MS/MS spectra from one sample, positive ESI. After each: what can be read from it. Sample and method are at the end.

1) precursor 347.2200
[109.1014,100] "C8H13+"
[129.0184,98] "C5H5O4+"
[315.1958,93]
[347.2210,84] "precursor"
[269.1902,81] "C19H25O+ (H7NaO3 lost)"
[177.1277,69] "C12H17O+"
[297.1850,65]
[287.2006,62] "C19H27O2+ (H5NaO2 lost)"
[159.1171,58] "C12H15+"
[81.0701,53] "C6H9+"
[145.1015,52]
[107.0857,49] "C8H11+"
[105.0701,47] "C8H9+"
[157.1015,46] "C12H13+"
[171.1171,45] "C13H15+"
[119.0857,44] "C9H11+"
[93.0700,43] "C7H9+"
[131.0857,43]
[185.0812,41] "C9H13O4+"
[185.1327,41] "C14H17+"
[133.1014,39] "C10H13+"
[95.0857,38] "C7H11+"
[213.1277,38]
[147.1171,37] "C11H15+"
[143.0857,36] "C11H11+"
[251.1799,36] "C19H23+ (H9NaO4 lost)"
[241.1955,36] "C18H25+"
[135.1170,34] "C10H15+"
Annotation?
Tentative composition C19H32NaO4+. This ion alone may not settle the call. Elutes at 10.6 min.

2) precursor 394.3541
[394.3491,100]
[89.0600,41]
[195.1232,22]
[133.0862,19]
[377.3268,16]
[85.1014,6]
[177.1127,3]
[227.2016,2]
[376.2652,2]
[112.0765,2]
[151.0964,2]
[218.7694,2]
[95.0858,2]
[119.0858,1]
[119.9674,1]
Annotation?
Precursor loses NH3 to 377.3268. Fragments with one fitting formula: 133.0862 C6H13O3+, 89.0600 C4H9O2+, 85.1014 C6H13+. Commonly read as 133.0862 (polyethylene glycol unit), 89.0600 (polyethylene glycol unit), though other structures fit. Elutes at 11.2 min.

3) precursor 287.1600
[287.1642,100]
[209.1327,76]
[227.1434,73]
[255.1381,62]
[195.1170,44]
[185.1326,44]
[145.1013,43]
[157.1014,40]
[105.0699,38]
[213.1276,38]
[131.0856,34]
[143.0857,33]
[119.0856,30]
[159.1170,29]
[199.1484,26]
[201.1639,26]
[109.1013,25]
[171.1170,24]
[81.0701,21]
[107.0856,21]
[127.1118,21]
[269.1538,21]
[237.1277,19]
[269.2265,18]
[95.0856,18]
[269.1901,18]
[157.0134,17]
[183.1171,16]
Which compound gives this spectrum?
Fragments with one fitting formula: 159.1170 C12H15+, 157.0134 C6H5O5+, 127.1118 C8H15O+, 119.0856 C9H11+, 109.1013 C8H13+, 107.0856 C8H11+, 105.0699 C8H9+, 95.0856 C7H11+, 81.0701 C6H9+. Elutes at 10.0 min.

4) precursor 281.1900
[281.1898,100] "precursor"
[264.2405,81]
[246.2300,56]
[95.0856,49] "C7H11+"
[81.0701,49] "C6H9+"
[109.1014,34] "C8H13+"
[83.0857,29] "C6H11+"
[96.0889,27]
[110.1047,23]
[97.1013,21] "C7H13+"
[82.0735,20]
[225.1277,20] "C16H17O+ (C4H8 lost)"
[197.1327,19] "C15H17+ (C5H8O lost)"
[123.1170,17] "C9H15+"
[253.1953,16] "C19H25+ (CO lost)"
[105.0701,16] "C8H9+"
[121.1013,14] "C9H13+"
[119.0857,14] "C9H11+"
[93.0700,14] "C7H9+"
[107.0857,14] "C8H11+"
[133.1013,13] "C10H13+"
[169.1014,13] "C13H13+"
[84.0890,13]
[148.1203,13]
[162.1361,13]
[122.1047,12]
[263.1797,12] "C20H23+ (H2O lost)"
[124.1204,12]
Which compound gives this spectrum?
The ion is C20H25O+. This scan alone may not settle the call. Elutes at 10.9 min.

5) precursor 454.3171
[281.1900,100]
[373.2380,67] "C23H33O4+ (C2H11NO2 lost)"
[253.1953,63]
[313.2161,54]
[197.1327,47] "C15H17+"
[225.1278,40] "C16H17O+"
[171.0807,36] "C12H11O+"
[227.1434,34] "C16H19O+"
[341.2117,30] "C22H29O3+"
[183.1171,24] "C14H15+"
[211.1482,21] "C16H19+"
[157.1014,18] "C12H13+"
[169.1014,18] "C13H13+"
[89.0598,18]
[159.1171,17] "C12H15+"
[239.1435,17] "C17H19O+"
[155.0857,17] "C12H11+"
[171.1170,17] "C13H15+"
[143.0858,15] "C11H11+"
[105.0700,14] "C8H9+"
[243.1381,13] "C16H19O2+"
[257.1539,13]
[211.1124,12] "C15H15O+"
[109.1013,12] "C8H13+"
[145.1014,12]
[199.1120,12] "C14H15O+"
[119.0857,12] "C9H11+"
[299.2006,12]
Annotation?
Ion C25H44NO6+, likely [M+NH4]+ of C25H40O6; structure open. Elutes at 10.6 min.
Possible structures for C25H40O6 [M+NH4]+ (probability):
COC1CC2(OC)OC(OC)C3C(OC(C)=O)CC(C(C)=CCC=C(C)C)C3C2C1C 12%
not listed 88%

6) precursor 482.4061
[89.0599,100]
[133.0862,72]
[283.1752,49] "C12H27O7+"
[177.1126,20]
[85.1014,13] "C6H13+"
[227.2008,11] "C14H27O2+"
[465.3799,10] "C25H53O7+ (NH3 lost)"
[239.1493,6] "C10H23O6+"
[195.1232,5] "C8H19O5+"
[109.1015,5] "C8H13+"
[171.1172,3]
[447.3466,3]
[197.1330,3]
[95.0857,3]
[87.0441,3]
[107.0855,2]
[105.0700,2]
[117.0913,2]
[159.1175,2]
[97.1013,2]
[99.1170,2]
[225.1276,2]
[253.1956,2]
[131.0855,2]
Annotation?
Ion C25H56NO7+, likely [M+NH4]+ of C25H52O7; structure open. Elutes at 11.0 min.
Possible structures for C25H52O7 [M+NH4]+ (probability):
CCCCCCCCCCCCCOCCOCCOCCOCCOCCOCCO 27%
CCCCCCCCCCCC(C)OCCOCCOCCOCCOCCOCCO (in silico) 8%
not listed 65%

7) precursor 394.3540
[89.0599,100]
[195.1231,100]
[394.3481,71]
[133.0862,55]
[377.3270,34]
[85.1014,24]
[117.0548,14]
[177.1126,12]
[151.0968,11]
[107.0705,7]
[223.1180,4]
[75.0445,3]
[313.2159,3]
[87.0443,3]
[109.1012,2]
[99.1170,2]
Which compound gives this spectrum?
Precursor loses NH3 to 377.3270. Fragments with one fitting formula: 151.0968 C6H15O4+, 133.0862 C6H13O3+, 117.0548 C5H9O3+, 107.0705 C4H11O3+, 89.0599 C4H9O2+, 85.1014 C6H13+. Commonly read as 133.0862 (polyethylene glycol unit), 89.0599 (polyethylene glycol unit), though other structures fit. Elutes at 11.0 min.

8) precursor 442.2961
[410.2695,100] "C26H36NO3+ (CH4O lost)"
[442.2930,39] "precursor"
[378.2437,37] "C25H32NO2+ (C2H8O2 lost)"
[251.1799,20] "C19H23+"
[81.0702,18] "C6H9+"
[95.0855,11] "C7H11+"
[112.0758,8] "C6H10NO+"
[109.1013,7] "C8H13+"
[93.0699,7] "C7H9+"
[121.1015,7] "C9H13+"
[115.0756,7] "C6H11O2+"
[135.1167,7] "C10H15+"
[131.0857,6]
[107.0859,6] "C8H11+"
[172.2079,6]
[185.0972,5] "C13H13O+"
[279.1769,5]
[357.2191,5]
[226.2352,5]
[83.0857,5] "C6H11+"
[211.1107,5]
[114.0919,5] "C6H12NO+"
[89.0200,4]
Which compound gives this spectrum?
Tentative composition C27H40NO4+. Elutes at 11.3 min.

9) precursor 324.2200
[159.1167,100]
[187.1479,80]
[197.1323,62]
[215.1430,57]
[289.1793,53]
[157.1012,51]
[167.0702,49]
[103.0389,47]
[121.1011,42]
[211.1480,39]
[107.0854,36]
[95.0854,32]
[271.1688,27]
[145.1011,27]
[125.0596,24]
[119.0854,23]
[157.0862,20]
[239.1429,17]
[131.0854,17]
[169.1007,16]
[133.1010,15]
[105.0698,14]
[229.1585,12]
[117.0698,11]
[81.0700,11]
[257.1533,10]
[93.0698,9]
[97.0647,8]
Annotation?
Fragments with one fitting formula: 159.1167 C12H15+, 133.1010 C10H13+, 121.1011 C9H13+, 119.0854 C9H11+, 117.0698 C9H9+, 107.0854 C8H11+, 105.0698 C8H9+, 103.0389 C4H7O3+, 97.0647 C6H9O+, 95.0854 C7H11+, 93.0698 C7H9+, 81.0700 C6H9+. Elutes at 9.7 min.

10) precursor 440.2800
[205.1226,100] "C13H17O2+"
[376.2277,51] "C25H30NO2+ (C2H8O2 lost)"
[408.2542,18] "C26H34NO3+ (CH4O lost)"
[299.2004,17] "C20H27O2+"
[334.1808,15]
[332.2014,12]
[115.0754,11] "C6H11O2+"
[440.2810,11] "precursor"
[109.1013,11] "C8H13+"
[334.2180,10] "C23H28NO+"
[358.2172,9] "C25H28NO+ (C2H10O3 lost)"
[281.1896,9] "C20H25O+"
[277.1589,8] "C20H21O+"
[348.2328,8] "C24H30NO+ (C3H8O3 lost)"
[320.2009,8] "C22H26NO+"
[252.1383,6] "C17H18NO+"
[157.1014,6] "C12H13+"
[143.0858,6] "C11H11+"
[159.0808,5] "C11H11O+"
[83.0493,4] "C5H7O+"
[195.1174,4] "C15H15+"
[131.0857,4]
[197.1327,4] "C15H17+"
[181.1015,4] "C14H13+"
[292.1706,4] "C20H22NO+"
[145.1013,4]
[280.1700,4]
[95.0856,4]
What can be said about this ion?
Tentative composition C27H38NO4+. Elutes at 10.9 min.

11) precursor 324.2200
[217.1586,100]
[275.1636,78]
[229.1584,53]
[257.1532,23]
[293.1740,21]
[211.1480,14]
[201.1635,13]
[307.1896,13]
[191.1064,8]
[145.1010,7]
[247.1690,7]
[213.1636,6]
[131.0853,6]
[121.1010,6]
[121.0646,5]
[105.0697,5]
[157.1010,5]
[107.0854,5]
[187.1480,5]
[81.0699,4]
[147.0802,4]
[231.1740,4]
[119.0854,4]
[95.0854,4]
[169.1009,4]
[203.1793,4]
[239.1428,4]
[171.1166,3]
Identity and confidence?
Fragments with one fitting formula: 121.1010 C9H13+, 121.0646 C8H9O+, 105.0697 C8H9+. Elutes at 9.8 min.

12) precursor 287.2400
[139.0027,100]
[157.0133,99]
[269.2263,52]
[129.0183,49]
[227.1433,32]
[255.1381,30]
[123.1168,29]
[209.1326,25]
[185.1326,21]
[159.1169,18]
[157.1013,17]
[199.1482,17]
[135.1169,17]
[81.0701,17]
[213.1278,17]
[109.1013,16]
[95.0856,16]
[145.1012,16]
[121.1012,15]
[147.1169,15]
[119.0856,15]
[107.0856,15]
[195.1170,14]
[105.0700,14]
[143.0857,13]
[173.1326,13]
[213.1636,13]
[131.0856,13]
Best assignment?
Fragments with one fitting formula: 81.0701 C6H9+. Elutes at 9.8 min.

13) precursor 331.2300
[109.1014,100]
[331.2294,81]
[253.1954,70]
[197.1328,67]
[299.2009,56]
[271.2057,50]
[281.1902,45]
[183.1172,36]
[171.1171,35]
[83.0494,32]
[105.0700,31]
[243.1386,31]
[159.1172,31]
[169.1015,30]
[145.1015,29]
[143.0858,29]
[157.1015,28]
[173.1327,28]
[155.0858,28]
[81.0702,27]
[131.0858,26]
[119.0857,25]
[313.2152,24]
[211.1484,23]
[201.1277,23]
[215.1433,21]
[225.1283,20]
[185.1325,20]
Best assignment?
Reads as calcium adduct ion (CaC18H33N3+). Elutes at 11.1 min.

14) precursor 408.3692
[195.1230,100] "C8H19O5+"
[89.0599,95]
[133.0861,57]
[408.3641,23] "precursor"
[85.1014,17] "C6H13+"
[391.3429,10] "C22H47O5+ (NH3 lost)"
[151.0965,9] "C6H15O4+"
[107.0704,9] "C4H11O3+"
[177.1125,9]
[112.0752,2]
Annotation?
Tentatively 2-[2-[2-(2-tetradecoxyethoxy)ethoxy]ethoxy]ethanol, CCCCCCCCCCCCCCOCCOCCOCCOCCO or a related isomer (C22H46O5, [M+NH4]+). Elutes at 11.3 min.
Possible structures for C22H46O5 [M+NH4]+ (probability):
2-[2-[2-(2-tetradecoxyethoxy)ethoxy]ethoxy]ethanol, CCCCCCCCCCCCCCOCCOCCOCCOCCO 64%
not listed 36%

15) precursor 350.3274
[89.0599,100]
[151.0967,77] "C6H15O4+"
[133.0861,30]
[333.3003,22] "C19H41O4+ (NH3 lost)"
[85.1014,16] "C6H13+"
[107.0704,5] "C4H11O3+"
[97.1013,2]
What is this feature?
Tentatively 2-[2-(2-tridecoxyethoxy)ethoxy]ethanol, CCCCCCCCCCCCCOCCOCCOCCO or a related isomer (C19H40O4, [M+NH4]+). Elutes at 11.1 min.
Possible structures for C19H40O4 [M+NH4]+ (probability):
2-[2-(2-tridecoxyethoxy)ethoxy]ethanol, CCCCCCCCCCCCCOCCOCCOCCO 57%
not listed 43%

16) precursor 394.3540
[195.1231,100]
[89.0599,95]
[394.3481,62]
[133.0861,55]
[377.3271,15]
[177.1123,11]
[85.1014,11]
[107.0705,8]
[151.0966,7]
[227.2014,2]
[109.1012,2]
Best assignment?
Precursor loses NH3 to 377.3271. Fragments with one fitting formula: 151.0966 C6H15O4+, 133.0861 C6H13O3+, 107.0705 C4H11O3+, 89.0599 C4H9O2+, 85.1014 C6H13+. Commonly read as 133.0861 (polyethylene glycol unit), 89.0599 (polyethylene glycol unit), though other structures fit. Elutes at 11.1 min.

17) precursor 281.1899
[281.1905,100] "precursor"
[249.1852,29]
[253.1953,16] "C19H25+ (CO lost)"
[197.1327,15] "C15H17+ (C5H8O lost)"
[263.1797,15] "C20H23+ (H2O lost)"
[225.1279,12] "C16H17O+ (C4H8 lost)"
[171.1170,12] "C13H15+"
[169.1013,12] "C13H13+"
[183.1170,11] "C14H15+ (C6H10O lost)"
[221.1331,10] "C17H17+ (C3H8O lost)"
[207.1174,10] "C16H15+ (C4H10O lost)"
[143.0858,10] "C11H11+"
[157.1014,10] "C12H13+"
[231.1749,9] "C16H23O+ (C4H2 lost)"
[155.0856,9] "C12H11+"
[105.0700,9] "C8H9+"
[119.0857,8] "C9H11+"
[109.1013,8] "C8H13+"
[195.1171,8] "C15H15+ (C5H10O lost)"
[159.1170,8] "C12H15+"
[223.1486,7] "C17H19+ (C3H6O lost)"
[211.1483,7] "C16H19+ (C4H6O lost)"
[145.1013,7]
[221.1902,7]
[133.1013,7] "C10H13+"
[81.0701,7] "C6H9+"
[147.1171,7] "C11H15+"
[107.0857,7] "C8H11+"
Identity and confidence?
The ion is C20H25O+. Elutes at 10.5 min.

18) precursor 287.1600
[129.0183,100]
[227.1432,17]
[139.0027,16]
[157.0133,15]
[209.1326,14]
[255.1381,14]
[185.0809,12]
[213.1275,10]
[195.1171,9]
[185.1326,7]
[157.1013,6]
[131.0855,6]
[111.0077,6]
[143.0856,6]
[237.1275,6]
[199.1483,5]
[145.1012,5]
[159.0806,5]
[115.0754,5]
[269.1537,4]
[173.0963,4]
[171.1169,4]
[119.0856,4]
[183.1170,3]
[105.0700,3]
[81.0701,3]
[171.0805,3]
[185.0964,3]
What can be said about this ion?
Fragments with one fitting formula: 157.0133 C6H5O5+, 129.0183 C5H5O4+, 111.0077 C5H3O3+. Elutes at 9.7 min.

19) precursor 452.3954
[89.0599,100]
[239.1493,74] "C10H23O6+"
[133.0861,70]
[85.1014,13] "C6H13+"
[177.1125,11]
[435.3693,8] "C24H51O6+ (NH3 lost)"
[151.0969,7] "C6H15O4+"
[195.1227,5] "C8H19O5+"
[447.3478,2]
Annotation?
Likely CCCCCCCCCCCCCCOCCOCCOCCOCCOCCO or a close isomer (C24H50O6, [M+NH4]+). Elutes at 11.3 min.
Possible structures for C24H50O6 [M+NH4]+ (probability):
CCCCCCCCCCCCCCOCCOCCOCCOCCOCCO 75%
not listed 25%

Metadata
Source given for the study: environmental samples
Acquired on: Q Exactive
Study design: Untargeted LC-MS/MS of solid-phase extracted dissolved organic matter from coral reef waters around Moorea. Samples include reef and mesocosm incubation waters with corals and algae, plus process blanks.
Setting: coral reef, Moorea
Material: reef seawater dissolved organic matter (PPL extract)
Extract: solid-phase extraction (PPL)
Dataset: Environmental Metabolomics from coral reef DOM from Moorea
